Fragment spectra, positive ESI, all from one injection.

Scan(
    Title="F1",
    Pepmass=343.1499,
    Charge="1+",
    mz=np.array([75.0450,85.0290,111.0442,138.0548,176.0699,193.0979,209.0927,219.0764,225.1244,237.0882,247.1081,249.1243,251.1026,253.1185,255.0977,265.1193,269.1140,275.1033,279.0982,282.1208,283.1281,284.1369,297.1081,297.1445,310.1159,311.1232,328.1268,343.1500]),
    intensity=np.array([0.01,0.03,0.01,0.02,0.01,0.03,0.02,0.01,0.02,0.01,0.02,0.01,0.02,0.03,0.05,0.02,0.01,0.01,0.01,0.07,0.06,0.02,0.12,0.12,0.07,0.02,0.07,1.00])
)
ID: Likely formula C15H22N2O7 ([M+H]+, ion C15H23N2O7+). tR 74 s.

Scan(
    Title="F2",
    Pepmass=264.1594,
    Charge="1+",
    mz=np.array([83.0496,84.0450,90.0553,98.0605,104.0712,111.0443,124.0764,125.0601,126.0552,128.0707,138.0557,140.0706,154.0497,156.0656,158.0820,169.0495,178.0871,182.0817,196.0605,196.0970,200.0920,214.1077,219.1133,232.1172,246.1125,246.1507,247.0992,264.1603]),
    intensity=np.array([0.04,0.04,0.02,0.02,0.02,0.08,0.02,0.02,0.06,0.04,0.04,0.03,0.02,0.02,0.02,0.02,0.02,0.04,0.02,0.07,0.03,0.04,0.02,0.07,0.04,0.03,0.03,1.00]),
    label=["C5H7O+ (C10H15NO2 lost)","C4H6NO+ (C11H16O2 lost)","C3H8NO2+ (C12H14O lost)","C5H8NO+ (C10H14O2 lost)","C4H10NO2+ (C11H12O lost)","C6H7O2+ (C9H15NO lost)","C7H10NO+ (C8H12O2 lost)","C7H9O2+ (C8H13NO lost)","C6H8NO2+ (C9H14O lost)","C6H10NO2+ (C9H12O lost)","C7H8NO2+ (C8H14O lost)","C7H10NO2+ (C8H12O lost)","C7H8NO3+ (C8H14 lost)","C7H10NO3+ (C8H12 lost)","C7H12NO3+ (C8H10 lost)","","C10H12NO2+ (C5H10O lost)","C9H12NO3+ (C6H10 lost)","","C10H14NO3+ (C5H8 lost)","","","","","","C15H20NO2+ (H2O lost)","","precursor"]
)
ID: Best ion formula, uncertain: C15H22NO3+. This scan alone may not settle the call. tR 104 s.

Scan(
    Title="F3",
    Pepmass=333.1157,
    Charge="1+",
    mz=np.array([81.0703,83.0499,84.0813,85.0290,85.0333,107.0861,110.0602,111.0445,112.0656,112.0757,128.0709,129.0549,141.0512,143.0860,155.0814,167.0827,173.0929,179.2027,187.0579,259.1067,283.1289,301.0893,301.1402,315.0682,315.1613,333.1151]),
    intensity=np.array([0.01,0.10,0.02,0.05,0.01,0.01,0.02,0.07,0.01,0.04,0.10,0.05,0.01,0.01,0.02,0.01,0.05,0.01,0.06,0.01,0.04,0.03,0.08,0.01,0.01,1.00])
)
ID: Precursor loses CH4O to 301.0893, C6H10O4 to 187.0579. Low-mass fragments fit 143.0860 C11H11+, 129.0549 C6H9O3+, 128.0709 C6H10NO2+, 112.0757 C6H10NO+, 111.0445 C6H7O2+, 110.0602 C6H8NO+, 107.0861 C8H11+, 85.0290 C4H5O2+, 84.0813 C5H10N+, 83.0499 C5H7O+, 81.0703 C6H9+. No confident formula. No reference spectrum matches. tR 72 s.

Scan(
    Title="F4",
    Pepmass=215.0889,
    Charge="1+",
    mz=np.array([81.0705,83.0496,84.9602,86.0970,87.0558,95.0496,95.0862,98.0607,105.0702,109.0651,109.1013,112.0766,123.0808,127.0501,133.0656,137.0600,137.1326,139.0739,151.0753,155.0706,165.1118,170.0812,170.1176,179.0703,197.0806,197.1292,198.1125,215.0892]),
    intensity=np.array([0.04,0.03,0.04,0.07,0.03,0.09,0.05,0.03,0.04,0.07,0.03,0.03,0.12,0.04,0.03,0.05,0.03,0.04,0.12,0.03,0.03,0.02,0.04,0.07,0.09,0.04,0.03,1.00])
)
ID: Low-mass fragments fit 105.0702 C8H9+, 87.0558 C3H7N2O+. No confident formula. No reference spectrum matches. tR 92 s.

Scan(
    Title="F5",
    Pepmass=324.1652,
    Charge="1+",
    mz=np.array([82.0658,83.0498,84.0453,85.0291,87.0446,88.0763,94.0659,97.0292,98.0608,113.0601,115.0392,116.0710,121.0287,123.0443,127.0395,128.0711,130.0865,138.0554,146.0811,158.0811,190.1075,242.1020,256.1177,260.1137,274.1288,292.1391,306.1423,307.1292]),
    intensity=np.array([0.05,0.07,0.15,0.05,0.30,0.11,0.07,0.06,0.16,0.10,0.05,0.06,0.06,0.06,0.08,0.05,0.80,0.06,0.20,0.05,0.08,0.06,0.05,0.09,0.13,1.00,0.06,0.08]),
    label=["C5H8N+","C5H7O+","C4H6NO+","C4H5O2+","C4H7O2+","C4H10NO+","C6H8N+","C5H5O2+","C5H8NO+","C6H9O2+","C5H7O3+","C5H10NO2+","C7H5O2+","C7H7O2+","C6H7O3+ (C7H19NO5 lost)","C6H10NO2+ (C7H16O6 lost)","C6H12NO2+ (C7H14O6 lost)","C7H8NO2+ (C6H18O6 lost)","C6H12NO3+ (C7H14O5 lost)","C7H12NO3+ (C6H14O5 lost)","C8H16NO4+ (C5H10O4 lost)","","","C11H18NO6+ (C2H8O2 lost)","C12H20NO6+ (CH6O2 lost)","","",""]
)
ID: Likely formula C13H25NO8 ([M+H]+, ion C13H26NO8+). Class: Organooxygen compounds. tR 73 s.

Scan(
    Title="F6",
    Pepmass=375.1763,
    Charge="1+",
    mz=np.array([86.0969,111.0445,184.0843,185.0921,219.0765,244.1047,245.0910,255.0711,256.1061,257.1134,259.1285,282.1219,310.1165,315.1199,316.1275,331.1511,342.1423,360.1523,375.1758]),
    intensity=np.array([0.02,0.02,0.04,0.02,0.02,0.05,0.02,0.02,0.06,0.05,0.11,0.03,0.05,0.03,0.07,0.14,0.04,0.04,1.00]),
    label=["C5H12N+","C6H7O2+","C8H12N2O3+•","C8H13N2O3+ (C8H14O5 lost)","","","C10H15NO6+•","","C11H16N2O5+•","C11H17N2O5+ (C5H10O3 lost)","","C13H18N2O5+•","C14H18N2O6+•","C13H19N2O7+ (C3H8O lost)","C13H20N2O7+•","C14H23N2O7+ (C2H4O lost)","","","precursor"]
)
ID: Likely formula C16H26N2O8 ([M+H]+, ion C16H27N2O8+). tR 90 s.

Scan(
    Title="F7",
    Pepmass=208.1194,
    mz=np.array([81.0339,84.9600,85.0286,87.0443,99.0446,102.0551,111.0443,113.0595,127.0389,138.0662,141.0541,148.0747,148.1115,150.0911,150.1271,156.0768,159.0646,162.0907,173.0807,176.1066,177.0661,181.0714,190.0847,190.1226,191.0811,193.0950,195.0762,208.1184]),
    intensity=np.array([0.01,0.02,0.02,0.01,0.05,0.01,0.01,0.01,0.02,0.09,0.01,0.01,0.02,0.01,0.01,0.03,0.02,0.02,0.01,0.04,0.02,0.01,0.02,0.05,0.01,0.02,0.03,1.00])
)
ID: Low-mass fragments fit 138.0662 C6H8N3O+, 102.0551 C4H8NO2+, 87.0443 C4H7O2+. No confident formula. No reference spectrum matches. tR 90 s.

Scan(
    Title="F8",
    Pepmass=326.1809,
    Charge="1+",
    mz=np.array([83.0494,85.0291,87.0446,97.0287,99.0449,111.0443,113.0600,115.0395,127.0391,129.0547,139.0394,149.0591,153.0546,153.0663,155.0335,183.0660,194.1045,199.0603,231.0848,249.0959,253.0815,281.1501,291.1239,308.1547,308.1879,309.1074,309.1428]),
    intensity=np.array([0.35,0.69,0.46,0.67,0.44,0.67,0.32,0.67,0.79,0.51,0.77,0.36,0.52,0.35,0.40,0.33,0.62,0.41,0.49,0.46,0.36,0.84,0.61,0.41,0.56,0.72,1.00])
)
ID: Best ion formula, uncertain: C13H28NO8+. This spectrum alone may not be enough to confirm it. tR 99 s.

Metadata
Source given for the study: environmental samples
Instrument: Q Exactive
Study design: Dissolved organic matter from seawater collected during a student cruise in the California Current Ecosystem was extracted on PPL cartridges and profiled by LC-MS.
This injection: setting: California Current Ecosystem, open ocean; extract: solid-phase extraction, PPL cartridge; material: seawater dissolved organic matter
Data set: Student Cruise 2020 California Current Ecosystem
Tags: DOM, Ocean, CCE
